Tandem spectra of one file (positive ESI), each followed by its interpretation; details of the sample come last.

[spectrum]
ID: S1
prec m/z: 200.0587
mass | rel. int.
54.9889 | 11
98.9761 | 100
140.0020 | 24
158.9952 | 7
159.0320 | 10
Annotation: Reads as calcium adduct ion (CaC7H14NO3+). Elutes at 8 s.

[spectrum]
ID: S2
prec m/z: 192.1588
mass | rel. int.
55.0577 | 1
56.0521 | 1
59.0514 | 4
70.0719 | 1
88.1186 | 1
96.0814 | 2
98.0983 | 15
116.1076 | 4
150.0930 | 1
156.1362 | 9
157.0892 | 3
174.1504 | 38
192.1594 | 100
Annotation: Ion formula probably C9H22NO3+. This spectrum alone may not be enough to confirm it. Elutes at 27 s.
Peak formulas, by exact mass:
  m/z 96.0814 C6H10N+ (loss of C3H12O3)
  m/z 116.1076 C6H14NO+ (loss of C3H8O2)
  m/z 174.1504 C9H20NO2+ (loss of H2O)
  m/z 192.1594 precursor
Ranked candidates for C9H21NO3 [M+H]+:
  Triisopropanolamine, CC(O)CN(CC(C)O)CC(C)O (0.55)
  other (0.45)

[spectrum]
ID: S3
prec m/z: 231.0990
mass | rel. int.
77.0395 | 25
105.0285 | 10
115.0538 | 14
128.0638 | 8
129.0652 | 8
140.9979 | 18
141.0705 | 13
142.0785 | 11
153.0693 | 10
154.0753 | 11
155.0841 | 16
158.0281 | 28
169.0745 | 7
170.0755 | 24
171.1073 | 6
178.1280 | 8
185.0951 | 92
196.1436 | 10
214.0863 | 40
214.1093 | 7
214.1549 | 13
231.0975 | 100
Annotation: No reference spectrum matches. No formula scored well. Mass differences fit CH2O2 to 185.0951. Low-mass fragments fit 77.0395 C6H5+. Elutes at 28 s.

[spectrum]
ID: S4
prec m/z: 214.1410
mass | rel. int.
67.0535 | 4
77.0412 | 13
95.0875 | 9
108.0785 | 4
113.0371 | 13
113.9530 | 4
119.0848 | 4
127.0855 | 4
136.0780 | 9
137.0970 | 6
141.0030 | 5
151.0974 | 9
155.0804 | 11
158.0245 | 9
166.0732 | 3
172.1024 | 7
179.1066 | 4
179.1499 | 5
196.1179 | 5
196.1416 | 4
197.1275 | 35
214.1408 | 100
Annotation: Ion formula C9H21NNaO3+; adduct and structure open. This ion alone may not settle the call. Elutes at 27 s.

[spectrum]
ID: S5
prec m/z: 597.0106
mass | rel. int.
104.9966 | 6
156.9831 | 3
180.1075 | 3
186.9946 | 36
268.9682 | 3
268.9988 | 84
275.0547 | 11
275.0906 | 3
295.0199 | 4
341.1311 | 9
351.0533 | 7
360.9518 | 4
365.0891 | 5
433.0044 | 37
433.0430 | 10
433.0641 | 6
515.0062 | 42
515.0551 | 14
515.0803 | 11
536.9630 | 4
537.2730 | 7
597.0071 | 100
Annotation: Reads as salt cluster ion (C14H21O14Na8+). Elutes at 24 s.

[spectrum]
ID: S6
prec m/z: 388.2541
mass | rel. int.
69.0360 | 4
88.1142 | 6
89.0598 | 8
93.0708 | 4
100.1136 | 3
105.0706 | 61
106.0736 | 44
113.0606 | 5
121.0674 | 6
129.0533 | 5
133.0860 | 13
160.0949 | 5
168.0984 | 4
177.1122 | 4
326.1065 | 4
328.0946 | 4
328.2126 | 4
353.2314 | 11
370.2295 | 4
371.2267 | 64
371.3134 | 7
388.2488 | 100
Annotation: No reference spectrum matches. No formula scored well. Low-mass fragments fit 113.0606 C6H9O2+, 105.0706 C8H9+, 93.0708 C7H9+, 89.0598 C4H9O2+. Elutes at 26 s.

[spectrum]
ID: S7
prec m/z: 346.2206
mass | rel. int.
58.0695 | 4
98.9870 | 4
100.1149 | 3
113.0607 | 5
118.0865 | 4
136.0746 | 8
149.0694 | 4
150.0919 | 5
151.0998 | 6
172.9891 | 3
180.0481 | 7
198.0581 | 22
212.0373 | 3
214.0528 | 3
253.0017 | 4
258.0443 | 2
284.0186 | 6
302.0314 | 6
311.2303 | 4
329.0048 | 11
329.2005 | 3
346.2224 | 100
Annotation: Ion formula probably C17H32NO6+. This spectrum alone may not be enough to confirm it. Elutes at 26 s.

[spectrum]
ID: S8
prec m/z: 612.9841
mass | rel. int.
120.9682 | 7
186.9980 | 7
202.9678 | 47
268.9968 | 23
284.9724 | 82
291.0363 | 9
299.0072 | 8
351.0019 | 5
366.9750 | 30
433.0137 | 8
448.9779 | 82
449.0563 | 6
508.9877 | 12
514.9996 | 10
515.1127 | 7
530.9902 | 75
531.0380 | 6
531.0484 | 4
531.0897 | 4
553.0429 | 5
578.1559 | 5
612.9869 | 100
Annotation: Likely inorganic or metal-containing ion. A better scan would help confirm this. Elutes at 24 s.

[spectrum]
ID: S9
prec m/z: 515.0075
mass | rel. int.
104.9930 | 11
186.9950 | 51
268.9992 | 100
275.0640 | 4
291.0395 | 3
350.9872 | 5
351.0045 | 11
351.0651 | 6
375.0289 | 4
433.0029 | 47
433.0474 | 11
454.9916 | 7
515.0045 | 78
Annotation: Reads as salt cluster ion (C12H18O12Na7+). Elutes at 23 s.

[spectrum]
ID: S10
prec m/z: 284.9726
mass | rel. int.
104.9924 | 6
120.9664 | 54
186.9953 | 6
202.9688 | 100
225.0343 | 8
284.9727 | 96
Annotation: Likely inorganic or metal-containing ion. Elutes at 22 s.

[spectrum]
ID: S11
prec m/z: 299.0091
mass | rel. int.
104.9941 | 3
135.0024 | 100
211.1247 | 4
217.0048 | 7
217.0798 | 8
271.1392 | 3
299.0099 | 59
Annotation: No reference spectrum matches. Candidate ion formulas, none certain: C7H12N2O7PS+ (61% of fragment height). Elutes at 22 s.

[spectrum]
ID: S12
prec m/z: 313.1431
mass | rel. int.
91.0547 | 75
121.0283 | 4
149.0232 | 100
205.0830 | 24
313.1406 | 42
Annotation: [M+H]+ of C19H20O4; probably Benzyl butyl phthalate, CCCCOC(=O)c1ccccc1C(=O)OCc1ccccc1 or a near isomer. Class: Benzene and substituted derivatives. Elutes at 6 s.
Peak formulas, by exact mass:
  m/z 91.0547 C7H7+
  m/z 149.0232 C8H5O3+ (loss of C11H16O)
  m/z 313.1406 precursor
Ranked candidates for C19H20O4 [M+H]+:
  Benzyl butyl phthalate, CCCCOC(=O)c1ccccc1C(=O)OCc1ccccc1 (0.45)
  other (0.55)

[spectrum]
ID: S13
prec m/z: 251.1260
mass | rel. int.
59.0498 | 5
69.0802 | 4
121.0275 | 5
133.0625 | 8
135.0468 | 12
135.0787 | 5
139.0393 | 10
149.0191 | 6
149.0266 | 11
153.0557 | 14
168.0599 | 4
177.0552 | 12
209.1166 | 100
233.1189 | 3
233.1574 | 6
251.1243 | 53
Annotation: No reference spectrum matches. Candidate ion formulas, none certain: C14H19O4+ (47% of fragment height). Top candidate: [M+H]+ of C14H18O4. If C14H19O4+: assigned ions: 209.1166 C12H17O3+, 177.0552 C10H9O3+, 153.0557 C8H9O3+, 139.0393 C7H7O3+, 59.0498 C3H7O+. Mass differences fit C2H2O to 209.1166. Elutes at 28 s.

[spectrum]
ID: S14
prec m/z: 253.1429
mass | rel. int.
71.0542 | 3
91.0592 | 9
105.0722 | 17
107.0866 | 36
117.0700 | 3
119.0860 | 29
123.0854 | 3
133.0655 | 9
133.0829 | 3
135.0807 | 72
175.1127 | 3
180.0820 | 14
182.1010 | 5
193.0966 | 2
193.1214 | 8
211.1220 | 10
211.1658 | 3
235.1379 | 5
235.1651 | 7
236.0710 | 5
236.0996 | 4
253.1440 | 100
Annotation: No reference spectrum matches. Candidate ion formulas, none certain: C14H21O4+ (43% of fragment height). Mass differences fit C6H10O4 to 107.0866. Low-mass fragments fit 119.0860 C9H11+, 107.0866 C8H11+. Elutes at 28 s.

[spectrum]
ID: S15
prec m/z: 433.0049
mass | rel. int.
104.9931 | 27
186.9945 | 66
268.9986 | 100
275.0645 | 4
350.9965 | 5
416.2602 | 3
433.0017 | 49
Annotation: Reads as salt cluster ion (C10H15O10Na6+). Elutes at 23 s.

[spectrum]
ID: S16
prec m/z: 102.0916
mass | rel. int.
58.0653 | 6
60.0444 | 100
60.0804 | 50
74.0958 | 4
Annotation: Ion formula probably C5H12NO+. Elutes at 5 s.
Peak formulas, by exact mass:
  m/z 58.0653 C3H8N+ (loss of C2H4O)
  m/z 60.0444 C2H6NO+ (loss of C3H6)
  m/z 60.0804 C3H10N+ (loss of C2H2O)

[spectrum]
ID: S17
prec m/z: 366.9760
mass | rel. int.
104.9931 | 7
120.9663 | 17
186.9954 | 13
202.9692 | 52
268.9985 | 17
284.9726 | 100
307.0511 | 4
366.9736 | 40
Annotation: Likely inorganic or metal-containing ion. Elutes at 23 s.

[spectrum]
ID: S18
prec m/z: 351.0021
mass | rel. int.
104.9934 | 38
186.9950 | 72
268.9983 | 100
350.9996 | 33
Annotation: Reads as salt cluster ion (C8H12O8Na5+). Elutes at 22 s.

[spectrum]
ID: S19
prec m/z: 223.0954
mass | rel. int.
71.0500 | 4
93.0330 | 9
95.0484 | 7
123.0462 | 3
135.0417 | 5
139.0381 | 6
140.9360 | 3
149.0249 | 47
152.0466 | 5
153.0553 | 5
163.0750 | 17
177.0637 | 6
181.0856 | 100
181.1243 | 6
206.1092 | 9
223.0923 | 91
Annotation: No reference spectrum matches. No formula scored well. Mass differences fit C2H2O to 181.0856, C2H4O2 to 163.0750. Low-mass fragments fit 153.0553 C8H9O3+. Elutes at 25 s.

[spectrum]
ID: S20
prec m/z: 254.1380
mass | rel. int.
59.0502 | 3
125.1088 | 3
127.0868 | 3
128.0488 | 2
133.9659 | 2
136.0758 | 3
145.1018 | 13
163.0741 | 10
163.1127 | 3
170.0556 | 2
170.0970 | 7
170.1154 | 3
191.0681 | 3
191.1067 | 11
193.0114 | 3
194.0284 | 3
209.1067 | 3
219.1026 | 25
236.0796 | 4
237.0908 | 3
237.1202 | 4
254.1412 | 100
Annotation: Ion formula probably C13H20NO4+. Elutes at 20 s.
Peak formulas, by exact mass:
  m/z 59.0502 C3H7O+ (loss of C10H13NO3)
  m/z 128.0488 C9H6N+ (loss of C4H14O4)
  m/z 136.0758 C8H10NO+ (loss of C5H10O3)
  m/z 145.1018 C11H13+ (loss of C2H7NO4)
  m/z 163.1127 C11H15O+ (loss of C2H5NO3)
  m/z 170.0970 C12H12N+ (loss of CH8O4)
  m/z 191.1067 C12H15O2+ (loss of CH5NO2)
  m/z 219.1026 C13H15O3+ (loss of H2O + NH3)
  m/z 254.1412 precursor

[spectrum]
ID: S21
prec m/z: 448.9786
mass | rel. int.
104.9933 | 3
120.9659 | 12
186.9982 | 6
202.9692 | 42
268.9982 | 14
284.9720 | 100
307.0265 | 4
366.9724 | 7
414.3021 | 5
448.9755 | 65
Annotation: Likely inorganic or metal-containing ion. Elutes at 23 s.

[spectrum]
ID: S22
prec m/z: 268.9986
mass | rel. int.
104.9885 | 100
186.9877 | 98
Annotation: Reads as salt cluster ion (C6H9O6Na4+). A better scan would help confirm this. Elutes at 22 s.

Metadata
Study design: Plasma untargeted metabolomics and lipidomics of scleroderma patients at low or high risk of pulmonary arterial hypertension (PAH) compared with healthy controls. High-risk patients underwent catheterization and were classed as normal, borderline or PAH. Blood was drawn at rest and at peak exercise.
Run type: pooled QC
Method: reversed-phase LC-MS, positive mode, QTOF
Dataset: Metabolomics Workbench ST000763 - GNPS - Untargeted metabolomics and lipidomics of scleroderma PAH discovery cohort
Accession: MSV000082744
